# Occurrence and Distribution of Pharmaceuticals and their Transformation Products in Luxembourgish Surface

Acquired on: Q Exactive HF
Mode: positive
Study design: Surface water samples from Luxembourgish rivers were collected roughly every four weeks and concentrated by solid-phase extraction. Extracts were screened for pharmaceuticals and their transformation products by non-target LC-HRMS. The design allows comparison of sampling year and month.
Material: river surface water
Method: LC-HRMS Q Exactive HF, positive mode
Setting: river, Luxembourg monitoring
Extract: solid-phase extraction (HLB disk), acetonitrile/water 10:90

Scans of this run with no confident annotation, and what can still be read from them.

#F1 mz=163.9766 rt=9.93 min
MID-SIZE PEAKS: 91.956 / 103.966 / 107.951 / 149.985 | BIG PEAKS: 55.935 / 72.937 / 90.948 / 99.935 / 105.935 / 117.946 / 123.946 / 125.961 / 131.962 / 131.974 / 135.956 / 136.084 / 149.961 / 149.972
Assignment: Reads as inorganic or metal-containing ion.

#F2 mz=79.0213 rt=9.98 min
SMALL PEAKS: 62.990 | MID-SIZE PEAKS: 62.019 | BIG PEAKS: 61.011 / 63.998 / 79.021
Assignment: Best structure, with high confidence: Dimethyl sulfoxide, C[S+](C)[O-] (C2H6OS, [M+H]+).
Assigned peaks: 61.011 C2H5S+ (loss of H2O); 79.021 C2H7OS+ precursor
Candidates for C2H6OS [M+H]+, with the chance of each: 0.90 Dimethyl sulfoxide, C[S+](C)[O-]; 0.10 something else

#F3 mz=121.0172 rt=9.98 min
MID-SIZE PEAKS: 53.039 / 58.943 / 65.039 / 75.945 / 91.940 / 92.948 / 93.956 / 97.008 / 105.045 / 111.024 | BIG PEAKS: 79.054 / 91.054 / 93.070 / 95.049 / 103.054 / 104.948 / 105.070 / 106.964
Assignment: Unknown.

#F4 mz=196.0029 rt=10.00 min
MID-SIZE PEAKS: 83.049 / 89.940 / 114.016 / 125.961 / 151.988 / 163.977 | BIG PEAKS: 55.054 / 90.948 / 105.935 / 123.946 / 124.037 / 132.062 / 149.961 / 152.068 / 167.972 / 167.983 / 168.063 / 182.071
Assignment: Probably not a sample metabolite as such: iron adduct ion, FeC4H12O5+.

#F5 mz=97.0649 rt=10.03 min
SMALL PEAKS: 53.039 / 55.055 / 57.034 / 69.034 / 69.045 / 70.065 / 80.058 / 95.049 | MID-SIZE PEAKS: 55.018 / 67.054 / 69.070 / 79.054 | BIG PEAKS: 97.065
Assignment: Mass differences fit H2O to 79.054, CO to 69.070, CH2O to 67.054, C3H6 to 55.018. Fragments with one fitting formula: 79.054 C6H7+, 69.070 C5H9+, 69.045 C3H5N2+, 67.054 C5H7+, 57.034 C3H5O+, 55.055 C4H7+, 55.018 C3H3O+, 53.039 C4H5+.

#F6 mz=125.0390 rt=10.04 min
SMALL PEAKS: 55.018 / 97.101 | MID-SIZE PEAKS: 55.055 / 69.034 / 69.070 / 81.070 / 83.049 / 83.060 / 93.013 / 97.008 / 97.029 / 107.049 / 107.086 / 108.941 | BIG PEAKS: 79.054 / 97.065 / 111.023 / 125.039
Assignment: Mass differences fit C2H4 to 97.008.

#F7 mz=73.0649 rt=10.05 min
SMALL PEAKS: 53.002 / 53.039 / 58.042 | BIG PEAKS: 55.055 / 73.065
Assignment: Ion C4H9O+, likely [M+H]+ of C4H8O; structure open. Class: Organooxygen compounds.
Assigned peaks: 55.055 C4H7+ (loss of H2O); 73.065 C4H9O+ precursor
Candidates for C4H8O [M+H]+, with the chance of each: 0.47 Butanone, CCC(C)=O; 0.11 2-methylpropanal, CC(C)C=O; 0.42 something else

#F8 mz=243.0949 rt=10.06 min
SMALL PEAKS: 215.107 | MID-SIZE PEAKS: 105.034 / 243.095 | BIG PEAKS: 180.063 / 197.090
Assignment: [M+H]+ of C8H13F3N2O3; best candidate, uncertain: N(6)-trifluoroacetyl-lysine, NC(CCCCNC(=O)C(F)(F)F)C(=O)O.
Assigned peaks: 180.063 C7H9F3NO+ (loss of CH5NO2); 197.090 C7H12F3N2O+ (loss of CH2O2); 243.095 C8H14F3N2O3+ precursor
Candidates for C8H13F3N2O3 [M+H]+, with the chance of each: 0.64 N(6)-trifluoroacetyl-lysine, NC(CCCCNC(=O)C(F)(F)F)C(=O)O; 0.36 something else

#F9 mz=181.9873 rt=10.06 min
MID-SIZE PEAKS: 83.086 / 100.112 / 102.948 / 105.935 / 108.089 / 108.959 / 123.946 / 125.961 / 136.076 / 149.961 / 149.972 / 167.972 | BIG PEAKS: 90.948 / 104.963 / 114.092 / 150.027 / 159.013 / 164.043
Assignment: Reads as inorganic or metal-containing ion.

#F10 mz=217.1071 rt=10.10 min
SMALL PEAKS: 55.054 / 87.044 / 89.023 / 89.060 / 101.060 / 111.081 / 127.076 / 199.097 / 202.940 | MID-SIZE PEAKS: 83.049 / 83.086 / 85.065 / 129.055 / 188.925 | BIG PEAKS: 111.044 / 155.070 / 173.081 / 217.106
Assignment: Tentatively Lactone G (AA-DEG), O=C1CCCCC(=O)OCCOCCO1 or a related isomer (C10H16O5, [M+H]+).
Assigned peaks: 55.054 C4H7+; 83.049 C5H7O+; 83.086 C6H11+; 85.065 C5H9O+; 101.060 C5H9O2+; 111.044 C6H7O2+; 127.076 C7H11O2+ (loss of C3H6O3); 129.055 C6H9O3+ (loss of C4H8O2); 155.070 C8H11O3+ (loss of C2H6O2); 173.081 C8H13O4+ (loss of C2H4O); 199.097 C10H15O4+ (loss of H2O); 217.106 C10H17O5+ precursor
Candidates for C10H16O5 [M+H]+, with the chance of each: 0.47 Lactone G (AA-DEG), O=C1CCCCC(=O)OCCOCCO1; 0.53 something else

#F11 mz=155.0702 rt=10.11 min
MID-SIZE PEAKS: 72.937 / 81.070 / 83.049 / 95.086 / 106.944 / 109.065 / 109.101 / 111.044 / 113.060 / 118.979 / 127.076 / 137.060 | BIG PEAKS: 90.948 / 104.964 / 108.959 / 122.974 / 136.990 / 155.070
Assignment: Best ion formula, uncertain: C8H11O3+. A better scan would help confirm this. Some main peaks are unassigned, so the spectrum may be mixed.

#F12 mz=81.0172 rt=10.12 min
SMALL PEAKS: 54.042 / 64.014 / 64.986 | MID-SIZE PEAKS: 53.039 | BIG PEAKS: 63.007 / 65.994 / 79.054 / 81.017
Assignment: Mass differences fit H2O to 63.007.

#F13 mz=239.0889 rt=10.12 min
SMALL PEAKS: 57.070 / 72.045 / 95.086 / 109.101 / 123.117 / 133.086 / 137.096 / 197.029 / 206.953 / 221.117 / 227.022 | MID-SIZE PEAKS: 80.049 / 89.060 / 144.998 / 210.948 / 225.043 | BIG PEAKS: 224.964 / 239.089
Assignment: Ion formula C10H16NaO5+; adduct and structure open. Another ion of the same compound would help confirm this.

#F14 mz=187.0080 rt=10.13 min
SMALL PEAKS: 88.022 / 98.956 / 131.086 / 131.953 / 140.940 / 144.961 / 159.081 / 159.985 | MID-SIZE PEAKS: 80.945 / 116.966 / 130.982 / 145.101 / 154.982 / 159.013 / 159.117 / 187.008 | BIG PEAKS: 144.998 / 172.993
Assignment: Mass differences fit CO to 159.013, CH4O to 154.982, C2H2O to 144.998.

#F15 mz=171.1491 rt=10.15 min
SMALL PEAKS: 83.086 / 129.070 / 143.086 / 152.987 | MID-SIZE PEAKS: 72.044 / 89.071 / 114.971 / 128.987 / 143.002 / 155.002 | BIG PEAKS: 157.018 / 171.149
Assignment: Best ion formula, uncertain: C9H19N2O+. Some main peaks are unassigned, so the spectrum may be mixed.

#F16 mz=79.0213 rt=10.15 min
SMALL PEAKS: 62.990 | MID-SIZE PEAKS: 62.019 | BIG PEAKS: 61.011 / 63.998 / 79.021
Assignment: Best structure, with high confidence: Dimethyl sulfoxide, C[S+](C)[O-] (C2H6OS, [M+H]+).
Assigned peaks: 61.011 C2H5S+ (loss of H2O); 79.021 C2H7OS+ precursor
Candidates for C2H6OS [M+H]+, with the chance of each: 0.90 Dimethyl sulfoxide, C[S+](C)[O-]; 0.10 something else

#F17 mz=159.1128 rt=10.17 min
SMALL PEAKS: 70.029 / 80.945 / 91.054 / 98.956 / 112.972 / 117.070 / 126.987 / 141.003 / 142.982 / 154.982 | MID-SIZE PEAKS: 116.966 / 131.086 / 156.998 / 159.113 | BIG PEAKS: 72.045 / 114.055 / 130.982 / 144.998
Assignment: [M+H]+ of C7H14N2O2; best candidate, uncertain: N,N-dimethylmorpholine-4-carboxamide, CN(C)C(=O)N1CCOCC1.
Assigned peaks: 72.045 C3H6NO+ (loss of C4H9NO); 114.055 C5H8NO2+ (loss of C2H7N); 159.113 C7H15N2O2+ precursor
Candidates for C7H14N2O2 [M+H]+, with the chance of each: 0.53 N,N-dimethylmorpholine-4-carboxamide, CN(C)C(=O)N1CCOCC1; 0.47 something else

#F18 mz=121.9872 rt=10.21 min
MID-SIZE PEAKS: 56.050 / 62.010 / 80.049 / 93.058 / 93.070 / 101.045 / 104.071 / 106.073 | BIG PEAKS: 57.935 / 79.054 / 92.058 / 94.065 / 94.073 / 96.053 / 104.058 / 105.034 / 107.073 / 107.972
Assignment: No confident match or formula.

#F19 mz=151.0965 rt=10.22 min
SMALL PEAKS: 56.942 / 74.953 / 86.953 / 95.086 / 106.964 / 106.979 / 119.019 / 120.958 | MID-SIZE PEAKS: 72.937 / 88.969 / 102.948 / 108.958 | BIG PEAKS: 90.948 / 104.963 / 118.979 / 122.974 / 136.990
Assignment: Ion C6H15O4+, likely [M+H]+ of C6H14O4; structure open. Some main peaks are unassigned, so the spectrum may be mixed.

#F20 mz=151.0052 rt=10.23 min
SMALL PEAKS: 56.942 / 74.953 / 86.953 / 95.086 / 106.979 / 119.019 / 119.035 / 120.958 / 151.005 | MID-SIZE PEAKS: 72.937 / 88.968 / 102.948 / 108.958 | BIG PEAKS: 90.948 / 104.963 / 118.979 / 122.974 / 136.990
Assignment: Reads as inorganic or metal-containing ion.

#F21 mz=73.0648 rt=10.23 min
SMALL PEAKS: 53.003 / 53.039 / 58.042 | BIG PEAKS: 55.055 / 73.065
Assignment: Ion C4H9O+, likely [M+H]+ of C4H8O; structure open. Class: Organooxygen compounds.
Assigned peaks: 55.055 C4H7+ (loss of H2O); 73.065 C4H9O+ precursor
Candidates for C4H8O [M+H]+, with the chance of each: 0.47 Butanone, CCC(C)=O; 0.11 2-methylpropanal, CC(C)C=O; 0.42 something else

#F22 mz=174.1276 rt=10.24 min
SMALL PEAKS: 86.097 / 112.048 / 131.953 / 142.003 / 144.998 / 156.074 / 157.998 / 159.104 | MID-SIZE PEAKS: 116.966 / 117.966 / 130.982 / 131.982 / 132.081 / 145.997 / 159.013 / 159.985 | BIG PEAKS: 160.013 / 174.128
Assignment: Best ion formula, uncertain: C12H16N+. Another ion of the same compound would help confirm this. Some main peaks are unassigned, so the spectrum may be mixed.

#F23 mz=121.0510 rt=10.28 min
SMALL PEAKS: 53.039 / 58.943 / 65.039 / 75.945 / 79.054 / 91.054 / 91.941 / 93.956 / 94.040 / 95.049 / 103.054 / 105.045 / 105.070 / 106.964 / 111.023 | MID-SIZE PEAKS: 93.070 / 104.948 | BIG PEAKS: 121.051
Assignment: Best ion formula, uncertain: C5H5N4+.

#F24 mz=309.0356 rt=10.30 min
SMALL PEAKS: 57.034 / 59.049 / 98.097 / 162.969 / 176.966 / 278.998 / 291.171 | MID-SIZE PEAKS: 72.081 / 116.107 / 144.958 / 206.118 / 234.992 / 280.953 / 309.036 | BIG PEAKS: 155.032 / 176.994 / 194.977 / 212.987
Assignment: Mass differences fit C5H8O4 to 176.994. Fragments with one fitting formula: 72.081 C4H10N+.

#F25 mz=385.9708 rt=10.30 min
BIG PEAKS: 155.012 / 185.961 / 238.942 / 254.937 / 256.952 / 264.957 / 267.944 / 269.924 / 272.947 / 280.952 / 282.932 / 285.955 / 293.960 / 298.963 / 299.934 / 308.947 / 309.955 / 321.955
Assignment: Reads as inorganic or metal-containing ion.
